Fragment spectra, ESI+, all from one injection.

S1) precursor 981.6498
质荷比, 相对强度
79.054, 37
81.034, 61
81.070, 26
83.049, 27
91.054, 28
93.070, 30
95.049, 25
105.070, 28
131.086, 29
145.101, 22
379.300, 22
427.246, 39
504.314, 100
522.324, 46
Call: Low-mass fragments fit 145.101 C11H13+, 131.086 C10H11+, 105.070 C8H9+, 95.049 C6H7O+, 93.070 C7H9+, 91.054 C7H7+, 83.049 C5H7O+, 81.070 C6H9+, 81.034 C5H5O+, 79.054 C6H7+. Elutes at 4.6 min.

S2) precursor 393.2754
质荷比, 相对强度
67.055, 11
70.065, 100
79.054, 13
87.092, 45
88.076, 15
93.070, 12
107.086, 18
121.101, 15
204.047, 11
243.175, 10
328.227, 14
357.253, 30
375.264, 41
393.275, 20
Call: C22H37N2O4+; most likely C22H36N2O4 as [M+H]+. No structure assigned. Elutes at 4.5 min.
Annotated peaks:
- m/z 393.275 C22H37N2O4+ (precursor)
- m/z 375.264 C22H35N2O3+ (loss of H2O)
- m/z 357.253 C22H33N2O2+ (loss of 2 H2O)
- m/z 328.227 C21H30NO2+ (loss of CH7NO2)
- m/z 243.175 C17H23O+
- m/z 121.101 C9H13+
- m/z 107.086 C8H11+
- m/z 93.070 C7H9+
- m/z 88.076 C4H10NO+
- m/z 87.092 C4H11N2+
- m/z 79.054 C6H7+
- m/z 70.065 C4H8N+
- m/z 67.055 C5H7+

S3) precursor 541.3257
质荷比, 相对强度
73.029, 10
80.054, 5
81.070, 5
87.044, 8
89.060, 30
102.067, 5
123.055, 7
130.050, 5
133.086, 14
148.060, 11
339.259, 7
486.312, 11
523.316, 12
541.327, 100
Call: Neutral losses: H2O to 523.316. Low-mass fragments fit 148.060 C5H10NO4+, 130.050 C5H8NO3+, 123.055 C6H7N2O+, 89.060 C4H9O2+, 87.044 C4H7O2+, 81.070 C6H9+, 73.029 C3H5O2+. Elutes at 4.4 min.

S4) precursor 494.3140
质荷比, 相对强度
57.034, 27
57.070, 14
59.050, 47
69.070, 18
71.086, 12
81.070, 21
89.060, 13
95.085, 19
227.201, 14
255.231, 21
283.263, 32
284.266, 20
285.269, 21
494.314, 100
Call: Low-mass fragments fit 95.085 C7H11+, 89.060 C4H9O2+, 81.070 C6H9+, 71.086 C5H11+, 69.070 C5H9+, 59.050 C3H7O+, 57.070 C4H9+, 57.034 C3H5O+. Elutes at 8.0 min.

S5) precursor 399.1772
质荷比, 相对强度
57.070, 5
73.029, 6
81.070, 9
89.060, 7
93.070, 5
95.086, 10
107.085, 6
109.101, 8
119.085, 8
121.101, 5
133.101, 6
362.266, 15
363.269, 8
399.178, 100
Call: Low-mass fragments fit 121.101 C9H13+, 119.085 C9H11+, 109.101 C8H13+, 107.085 C8H11+, 95.086 C7H11+, 93.070 C7H9+, 89.060 C4H9O2+, 81.070 C6H9+, 73.029 C3H5O2+, 57.070 C4H9+. Elutes at 5.8 min.

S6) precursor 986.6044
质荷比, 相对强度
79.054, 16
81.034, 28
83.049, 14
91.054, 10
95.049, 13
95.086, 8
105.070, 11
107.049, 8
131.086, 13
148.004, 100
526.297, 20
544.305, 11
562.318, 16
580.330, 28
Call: Low-mass fragments fit 131.086 C10H11+, 107.049 C7H7O+, 105.070 C8H9+, 95.086 C7H11+, 95.049 C6H7O+, 91.054 C7H7+, 83.049 C5H7O+, 81.034 C5H5O+, 79.054 C6H7+. Elutes at 4.6 min.

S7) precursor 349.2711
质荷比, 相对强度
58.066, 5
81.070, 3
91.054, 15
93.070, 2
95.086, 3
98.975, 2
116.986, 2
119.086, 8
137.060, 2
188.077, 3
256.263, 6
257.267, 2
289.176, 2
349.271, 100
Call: Low-mass fragments fit 137.060 C8H9O2+, 119.086 C9H11+, 95.086 C7H11+, 93.070 C7H9+, 91.054 C7H7+, 81.070 C6H9+, 58.066 C3H8N+. Elutes at 5.6 min.

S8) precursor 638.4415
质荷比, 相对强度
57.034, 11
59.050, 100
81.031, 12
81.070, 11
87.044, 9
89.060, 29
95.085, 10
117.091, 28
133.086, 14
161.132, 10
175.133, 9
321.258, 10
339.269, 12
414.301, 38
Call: Best ion formula, uncertain: C39H60NO6+. Elutes at 7.9 min.
Annotated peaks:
- m/z 414.301 C26H40NO3+
- m/z 339.269 C24H35O+
- m/z 321.258 C24H33+
- m/z 175.133 C9H19O3+
- m/z 161.132 C12H17+
- m/z 117.091 C6H13O2+
- m/z 95.085 C7H11+
- m/z 87.044 C4H7O2+
- m/z 81.070 C6H9+
- m/z 59.050 C3H7O+
- m/z 57.034 C3H5O+

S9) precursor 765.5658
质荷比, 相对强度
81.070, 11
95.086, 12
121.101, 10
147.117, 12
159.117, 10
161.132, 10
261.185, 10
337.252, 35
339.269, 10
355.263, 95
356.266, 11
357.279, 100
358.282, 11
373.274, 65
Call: Low-mass fragments fit 161.132 C12H17+, 159.117 C12H15+, 147.117 C11H15+, 121.101 C9H13+, 95.086 C7H11+, 81.070 C6H9+. Elutes at 5.3 min.

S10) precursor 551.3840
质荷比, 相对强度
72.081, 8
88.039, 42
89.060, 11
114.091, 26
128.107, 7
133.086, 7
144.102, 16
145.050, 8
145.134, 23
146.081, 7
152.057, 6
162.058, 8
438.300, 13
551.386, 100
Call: Low-mass fragments fit 146.081 C6H12NO3+, 145.134 C7H17N2O+, 145.050 C6H9O4+, 144.102 C7H14NO2+, 128.107 C7H14NO+, 114.091 C6H12NO+, 89.060 C4H9O2+, 88.039 C3H6NO2+, 72.081 C4H10N+. Elutes at 4.6 min.

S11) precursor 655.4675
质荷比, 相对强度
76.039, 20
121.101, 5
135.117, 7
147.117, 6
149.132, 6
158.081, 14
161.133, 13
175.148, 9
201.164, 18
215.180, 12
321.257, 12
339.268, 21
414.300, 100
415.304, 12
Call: C39H63N2O6+; most likely C39H59NO6 as [M+NH4]+. No structure assigned. Elutes at 7.9 min.
Annotated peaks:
- m/z 414.300 C26H40NO3+
- m/z 339.268 C24H35O+
- m/z 321.257 C24H33+
- m/z 215.180 C16H23+
- m/z 201.164 C15H21+
- m/z 175.148 C13H19+
- m/z 161.133 C12H17+
- m/z 158.081 C7H12NO3+
- m/z 149.132 C11H17+
- m/z 147.117 C11H15+
- m/z 135.117 C10H15+
- m/z 121.101 C9H13+
- m/z 76.039 C2H6NO2+
Structure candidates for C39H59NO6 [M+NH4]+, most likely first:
- CC(C)Cc1ccc(C(C)C(=O)OC2CCC3(C)C(C2)CC(O)C2C3CCC3(C)C(C(C)CCC(=O)NCC(=O)O)CCC23)cc1 (in silico) (10%)
- CC(C)Cc1ccc(C(C)C(=O)OC2CC3CC(O)CCC3(C)C3CCC4(C)C(C(C)CCC(=O)NCC(=O)O)CCC4C23)cc1 (in silico) (4%)
- not listed (86%)

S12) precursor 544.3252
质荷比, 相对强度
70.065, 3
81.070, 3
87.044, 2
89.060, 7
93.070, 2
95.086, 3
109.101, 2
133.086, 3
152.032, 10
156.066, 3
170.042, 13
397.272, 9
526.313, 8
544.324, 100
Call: Best ion formula, uncertain: C29H47NNaO7+. Elutes at 5.0 min.
Annotated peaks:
- m/z 544.324 C29H47NNaO7+ (precursor)
- m/z 526.313 C29H45NNaO6+ (loss of H2O)
- m/z 170.042 C5H9NNaO4+
- m/z 156.066 C7H10NO3+
- m/z 152.032 C5H7NNaO3+
- m/z 109.101 C8H13+
- m/z 95.086 C7H11+
- m/z 93.070 C7H9+
- m/z 87.044 C4H7O2+
- m/z 81.070 C6H9+
- m/z 70.065 C4H8N+

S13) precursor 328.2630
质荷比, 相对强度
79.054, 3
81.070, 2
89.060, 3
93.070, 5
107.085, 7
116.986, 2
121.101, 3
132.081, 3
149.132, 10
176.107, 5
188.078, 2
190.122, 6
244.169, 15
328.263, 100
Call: Best ion formula, uncertain: C22H34NO+. Elutes at 5.6 min.
Annotated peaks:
- m/z 328.263 C22H34NO+ (precursor)
- m/z 244.169 C16H22NO+ (loss of C6H12)
- m/z 190.122 C12H16NO+
- m/z 176.107 C11H14NO+
- m/z 149.132 C11H17+
- m/z 132.081 C9H10N+
- m/z 121.101 C9H13+
- m/z 107.085 C8H11+
- m/z 93.070 C7H9+
- m/z 81.070 C6H9+
- m/z 79.054 C6H7+

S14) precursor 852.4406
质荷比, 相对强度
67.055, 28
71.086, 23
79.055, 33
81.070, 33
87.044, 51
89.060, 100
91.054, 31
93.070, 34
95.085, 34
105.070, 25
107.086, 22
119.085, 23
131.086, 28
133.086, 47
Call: Low-mass fragments fit 131.086 C10H11+, 119.085 C9H11+, 107.086 C8H11+, 105.070 C8H9+, 95.085 C7H11+, 93.070 C7H9+, 91.054 C7H7+, 89.060 C4H9O2+, 87.044 C4H7O2+, 81.070 C6H9+, 79.055 C6H7+, 71.086 C5H11+, 67.055 C5H7+. Elutes at 7.3 min.

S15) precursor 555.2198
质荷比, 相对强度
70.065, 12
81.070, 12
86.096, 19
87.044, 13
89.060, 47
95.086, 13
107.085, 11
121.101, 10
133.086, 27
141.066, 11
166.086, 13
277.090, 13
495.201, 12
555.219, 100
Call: Neutral losses: C2H4O2 to 495.201. Low-mass fragments fit 141.066 C6H9N2O2+, 121.101 C9H13+, 107.085 C8H11+, 95.086 C7H11+, 89.060 C4H9O2+, 87.044 C4H7O2+, 86.096 C5H12N+, 81.070 C6H9+, 70.065 C4H8N+. Formula candidates: C26H31N6O8+ 0.09. Elutes at 4.8 min.

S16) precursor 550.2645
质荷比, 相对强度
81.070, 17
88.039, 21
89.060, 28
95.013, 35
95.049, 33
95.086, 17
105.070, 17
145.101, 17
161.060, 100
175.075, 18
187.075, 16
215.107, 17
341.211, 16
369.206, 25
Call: Best ion formula, uncertain: C28H40NO10+. Elutes at 4.8 min.
Annotated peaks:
- m/z 369.206 C23H29O4+
- m/z 341.211 C22H29O3+
- m/z 215.107 C14H15O2+
- m/z 187.075 C12H11O2+
- m/z 175.075 C11H11O2+
- m/z 161.060 C10H9O2+
- m/z 145.101 C11H13+
- m/z 105.070 C8H9+
- m/z 95.086 C7H11+
- m/z 95.049 C6H7O+
- m/z 95.013 C5H3O2+
- m/z 89.060 C4H9O2+
- m/z 81.070 C6H9+

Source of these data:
Organism or sample type: Homo sapiens
MS platform: Q Exactive
Study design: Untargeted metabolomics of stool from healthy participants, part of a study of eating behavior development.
This injection: clinical group: healthy; method: C18 RP-UHPLC, Q Exactive, positive mode; material: stool; extract: ethanol-water (9:1)
Project: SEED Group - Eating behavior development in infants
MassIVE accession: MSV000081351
